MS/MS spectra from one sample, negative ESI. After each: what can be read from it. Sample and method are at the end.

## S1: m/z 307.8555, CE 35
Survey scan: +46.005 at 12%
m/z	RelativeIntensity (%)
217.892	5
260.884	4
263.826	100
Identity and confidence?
Best ion formula, uncertain: C7H4Br2NO3-. A better scan would help confirm this. Much of the strong signal is not assigned to this ion. Eluted at 5.8 min.

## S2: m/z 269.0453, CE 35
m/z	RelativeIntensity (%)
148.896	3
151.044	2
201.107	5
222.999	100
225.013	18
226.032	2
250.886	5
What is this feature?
Best ion formula, uncertain: C15H9O5-. A better scan would help confirm this. Much of the strong signal is not assigned to this ion. The spectrum may be mixed. Eluted at 5.8 min.

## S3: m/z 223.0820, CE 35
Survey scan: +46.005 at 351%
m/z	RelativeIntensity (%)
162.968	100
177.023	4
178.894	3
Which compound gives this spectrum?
Ion formula C8H15O7-; adduct and structure open. A better scan would help confirm this. Much of the strong signal is not assigned to this ion. Eluted at 5.8 min.

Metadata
Listed for the study as a whole: Petroselinum crispum, blank sample
Acquired on: LTQ-FT (Thermo Fisher Scientific)
Sample: cultivar: Paramount; treatment: cultivation shelf grown; tissue: shoot
Study: LC-MS analysis of parsley
